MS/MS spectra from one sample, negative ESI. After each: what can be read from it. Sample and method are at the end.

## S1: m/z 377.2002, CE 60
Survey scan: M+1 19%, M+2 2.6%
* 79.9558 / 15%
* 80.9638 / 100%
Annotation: Best ion formula, uncertain: C18H33O6S-. This scan alone may not settle the call. RT = 330 s

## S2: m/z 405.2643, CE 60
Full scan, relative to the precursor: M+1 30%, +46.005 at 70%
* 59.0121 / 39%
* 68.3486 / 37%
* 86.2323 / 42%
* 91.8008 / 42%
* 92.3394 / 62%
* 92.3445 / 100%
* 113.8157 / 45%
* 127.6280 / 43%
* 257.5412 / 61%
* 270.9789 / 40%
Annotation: Best ion formula, uncertain: C24H37O5-. This scan alone may not settle the call. Much of the strong signal is not assigned to this ion. RT = 324 s

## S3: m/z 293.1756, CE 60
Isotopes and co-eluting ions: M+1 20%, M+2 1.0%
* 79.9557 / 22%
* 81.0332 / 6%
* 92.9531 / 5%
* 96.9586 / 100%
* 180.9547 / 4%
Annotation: Ion formula C17H25O4-; adduct and structure open. This scan alone may not settle the call. Much of the strong signal is not assigned to this ion. RT = 326 s

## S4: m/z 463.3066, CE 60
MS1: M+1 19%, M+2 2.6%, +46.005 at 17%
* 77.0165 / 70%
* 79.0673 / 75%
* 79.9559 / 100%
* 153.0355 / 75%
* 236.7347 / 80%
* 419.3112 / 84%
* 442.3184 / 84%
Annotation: Best ion formula, uncertain: C27H43O6-. This scan alone may not settle the call. Much of the strong signal is not assigned to this ion. RT = 324 s

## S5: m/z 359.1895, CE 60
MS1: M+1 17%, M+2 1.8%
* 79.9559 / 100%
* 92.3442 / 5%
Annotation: Best ion formula, uncertain: C18H31O5S-. This ion alone may not settle the call. RT = 326 s

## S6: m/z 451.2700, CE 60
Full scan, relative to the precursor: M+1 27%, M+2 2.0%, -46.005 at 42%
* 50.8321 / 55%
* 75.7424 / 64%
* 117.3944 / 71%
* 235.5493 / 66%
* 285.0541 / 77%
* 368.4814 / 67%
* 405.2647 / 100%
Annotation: Ion formula C25H39O7-; adduct and structure open. This scan alone may not settle the call. Much of the strong signal is not assigned to this ion. RT = 328 s

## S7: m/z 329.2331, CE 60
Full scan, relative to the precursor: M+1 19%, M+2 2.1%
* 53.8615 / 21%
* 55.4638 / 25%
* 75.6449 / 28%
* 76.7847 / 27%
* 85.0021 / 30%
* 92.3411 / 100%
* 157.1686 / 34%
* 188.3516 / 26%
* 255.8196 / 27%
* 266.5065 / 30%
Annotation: Best ion formula, uncertain: C18H33O5-. Much of the strong signal is not assigned to this ion. RT = 324 s

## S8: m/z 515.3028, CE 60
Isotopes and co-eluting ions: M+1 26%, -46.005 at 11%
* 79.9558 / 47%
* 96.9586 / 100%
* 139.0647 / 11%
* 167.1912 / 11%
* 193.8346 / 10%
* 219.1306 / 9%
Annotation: Best ion formula, uncertain: C30H43O7-. This scan alone may not settle the call. Much of the strong signal is not assigned to this ion. RT = 330 s

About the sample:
Source: Rattus norvegicus
Acquired on: Thermo Q Exactive Orbitrap
Run details: treatment: Rhododendron molle extract; health: CCl4-induced liver fibrosis; dose: 0.07875 g/kg body weight; time: 2 weeks; material: feces; concentration: 0.07875g/kg (body weight)
Data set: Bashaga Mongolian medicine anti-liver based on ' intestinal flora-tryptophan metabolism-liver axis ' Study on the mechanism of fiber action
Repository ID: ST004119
